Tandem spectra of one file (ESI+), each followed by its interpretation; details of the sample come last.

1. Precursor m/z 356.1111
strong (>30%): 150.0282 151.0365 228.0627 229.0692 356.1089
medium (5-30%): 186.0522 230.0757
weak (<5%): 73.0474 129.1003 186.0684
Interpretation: Formula candidates: C17H19NNaO6+ 0.10. Retention time: 14.9 min.

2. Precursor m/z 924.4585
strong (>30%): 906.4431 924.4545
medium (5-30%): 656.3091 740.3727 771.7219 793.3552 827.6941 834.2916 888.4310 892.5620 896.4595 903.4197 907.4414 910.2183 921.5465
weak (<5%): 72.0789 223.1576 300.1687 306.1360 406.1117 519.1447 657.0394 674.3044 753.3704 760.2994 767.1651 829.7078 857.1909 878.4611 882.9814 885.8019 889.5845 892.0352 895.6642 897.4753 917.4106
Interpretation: Precursor loses H2O to 906.4431, CO to 896.4595. Retention time: 15.2 min.

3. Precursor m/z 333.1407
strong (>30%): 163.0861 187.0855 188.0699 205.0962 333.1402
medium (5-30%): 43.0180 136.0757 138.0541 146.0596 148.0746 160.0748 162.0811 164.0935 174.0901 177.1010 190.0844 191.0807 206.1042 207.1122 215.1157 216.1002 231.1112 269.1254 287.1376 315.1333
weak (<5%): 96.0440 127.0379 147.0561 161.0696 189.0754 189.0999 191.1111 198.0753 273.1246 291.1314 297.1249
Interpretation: Small ions: 136.0757 C8H10NO+, 43.0180 C2H3O+. Retention time: 14.7 min.

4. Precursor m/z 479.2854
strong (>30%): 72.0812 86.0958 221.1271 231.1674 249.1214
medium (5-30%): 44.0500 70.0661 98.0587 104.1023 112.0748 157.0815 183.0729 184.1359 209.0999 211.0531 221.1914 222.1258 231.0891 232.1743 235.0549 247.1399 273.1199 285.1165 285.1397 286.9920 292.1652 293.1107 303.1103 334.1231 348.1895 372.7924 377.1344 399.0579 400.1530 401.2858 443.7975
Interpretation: Small ions: 86.0958 C5H12N+, 72.0812 C4H10N+, 44.0500 C2H6N+. Possible markers: 86.0958 (leucine or isoleucine immonium). Retention time: 14.7 min.

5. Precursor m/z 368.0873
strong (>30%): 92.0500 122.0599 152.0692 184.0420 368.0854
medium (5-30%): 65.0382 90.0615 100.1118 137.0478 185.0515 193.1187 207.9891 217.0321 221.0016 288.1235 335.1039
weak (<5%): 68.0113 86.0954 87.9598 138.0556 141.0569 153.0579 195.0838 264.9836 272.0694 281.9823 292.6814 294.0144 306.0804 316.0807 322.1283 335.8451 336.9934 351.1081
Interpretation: C16H15F2N3O3S, seen as [M+H]+; assigned to Pantoprazole sulfide, COc1ccnc(CSc2nc3ccc(OC(F)F)cc3[nH]2)c1OC. Retention time: 14.8 min.

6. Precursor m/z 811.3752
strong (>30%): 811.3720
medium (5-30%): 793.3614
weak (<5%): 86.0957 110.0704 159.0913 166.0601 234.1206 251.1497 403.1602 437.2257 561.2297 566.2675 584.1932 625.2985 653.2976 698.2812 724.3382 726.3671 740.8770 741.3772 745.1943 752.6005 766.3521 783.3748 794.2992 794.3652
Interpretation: Precursor loses H2O to 793.3614. Small ions: 110.0704 C5H8N3+. Retention time: 15.2 min.

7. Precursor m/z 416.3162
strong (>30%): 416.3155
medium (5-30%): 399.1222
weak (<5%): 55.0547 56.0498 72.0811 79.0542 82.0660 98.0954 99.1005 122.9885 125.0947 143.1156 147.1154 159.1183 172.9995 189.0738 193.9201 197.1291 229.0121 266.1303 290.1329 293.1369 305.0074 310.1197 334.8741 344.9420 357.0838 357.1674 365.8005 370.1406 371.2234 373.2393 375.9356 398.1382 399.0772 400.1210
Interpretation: Best ion formula, uncertain: C26H42NO3+. Retention time: 14.6 min.

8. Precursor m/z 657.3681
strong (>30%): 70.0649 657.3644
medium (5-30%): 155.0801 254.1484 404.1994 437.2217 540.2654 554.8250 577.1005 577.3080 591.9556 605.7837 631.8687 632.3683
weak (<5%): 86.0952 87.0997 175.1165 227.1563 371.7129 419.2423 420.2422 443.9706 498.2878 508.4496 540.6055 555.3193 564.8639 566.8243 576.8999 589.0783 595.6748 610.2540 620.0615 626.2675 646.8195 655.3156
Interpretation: Small ions: 86.0952 C5H12N+, 70.0649 C4H8N+. Possible markers: 70.0649 (proline immonium). Retention time: 14.9 min.

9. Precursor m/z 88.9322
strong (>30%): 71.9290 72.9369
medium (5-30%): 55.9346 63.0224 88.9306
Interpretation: Reads as inorganic or metal-containing ion. Retention time: 15.3 min.

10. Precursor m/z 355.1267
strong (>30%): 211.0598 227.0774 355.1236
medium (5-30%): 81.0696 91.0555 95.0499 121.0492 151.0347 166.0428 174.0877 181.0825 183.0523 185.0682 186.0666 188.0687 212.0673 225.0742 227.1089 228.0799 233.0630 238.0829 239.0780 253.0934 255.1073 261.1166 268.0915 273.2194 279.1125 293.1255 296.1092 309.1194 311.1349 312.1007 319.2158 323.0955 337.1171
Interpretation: Precursor loses CO2 to 311.1349. Small ions: 95.0499 C6H7O+, 81.0696 C6H9+. Formula candidates: C17H20N2NaO5+ 0.18. Retention time: 14.8 min.

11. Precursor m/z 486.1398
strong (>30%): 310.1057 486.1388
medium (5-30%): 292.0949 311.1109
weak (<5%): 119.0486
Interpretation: Tentatively O=C(CCc1nc(-c2ccc(O)cc2)c(-c2ccccc2)o1)OC1OC(C(=O)O)C(O)C(O)C1O or a related isomer (C24H23NO10, [M+H]+). Retention time: 14.7 min.
Possible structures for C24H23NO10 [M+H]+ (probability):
O=C(CCc1nc(-c2ccc(O)cc2)c(-c2ccccc2)o1)OC1OC(C(=O)O)C(O)C(O)C1O: 36%
O=C(O)CCc1nc(-c2ccc(OC3OC(C(=O)O)C(O)C(O)C3O)cc2)c(-c2ccccc2)o1: 14%
none of these: 50%
Assigned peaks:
486.1388: C24H24NO10+ precursor
310.1057: C18H16NO4+
292.0949: C18H14NO3+
119.0486: C8H7O+

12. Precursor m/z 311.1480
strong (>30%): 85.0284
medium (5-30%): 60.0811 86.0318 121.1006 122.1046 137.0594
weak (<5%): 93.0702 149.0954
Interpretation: Small ions: 121.1006 C9H13+, 85.0284 C4H5O2+, 60.0811 C3H10N+. Possible markers: 85.0284 (the acylcarnitine marker). Retention time: 14.7 min.

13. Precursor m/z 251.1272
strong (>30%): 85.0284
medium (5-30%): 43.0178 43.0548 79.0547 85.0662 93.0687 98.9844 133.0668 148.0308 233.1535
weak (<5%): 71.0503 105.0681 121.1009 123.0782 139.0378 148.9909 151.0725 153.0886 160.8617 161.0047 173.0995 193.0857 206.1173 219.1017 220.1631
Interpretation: Likely formula C14H18O4 ([M+H]+, ion C14H19O4+). Retention time: 14.8 min.
Assigned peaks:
219.1017: C13H15O3+
193.0857: C11H13O3+
139.0378: C7H7O3+
93.0687: C7H9+
85.0284: C4H5O2+
79.0547: C6H7+
43.0548: C3H7+
43.0178: C2H3O+

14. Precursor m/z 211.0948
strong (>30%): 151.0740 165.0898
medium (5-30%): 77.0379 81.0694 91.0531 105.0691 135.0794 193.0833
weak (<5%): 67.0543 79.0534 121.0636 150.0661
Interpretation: Precursor loses CH2O2 to 165.0898, C2H4O2 to 151.0740. Small ions: 105.0691 C8H9+, 81.0694 C6H9+, 77.0379 C6H5+. Retention time: 15.0 min.

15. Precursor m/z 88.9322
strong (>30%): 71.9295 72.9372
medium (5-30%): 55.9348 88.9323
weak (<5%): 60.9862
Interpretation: Reads as inorganic or metal-containing ion. Retention time: 14.7 min.

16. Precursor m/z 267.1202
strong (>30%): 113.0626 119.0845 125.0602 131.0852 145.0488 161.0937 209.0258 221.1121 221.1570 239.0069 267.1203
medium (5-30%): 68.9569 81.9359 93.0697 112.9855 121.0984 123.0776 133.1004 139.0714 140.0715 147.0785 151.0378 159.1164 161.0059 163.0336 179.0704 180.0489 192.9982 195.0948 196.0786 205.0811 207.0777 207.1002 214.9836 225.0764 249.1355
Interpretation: Best ion formula, uncertain: C12H20NaO5+. Retention time: 14.7 min.

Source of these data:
Species: Homo sapiens
Instrument: 6545 Q-TOF LC/MS
Study: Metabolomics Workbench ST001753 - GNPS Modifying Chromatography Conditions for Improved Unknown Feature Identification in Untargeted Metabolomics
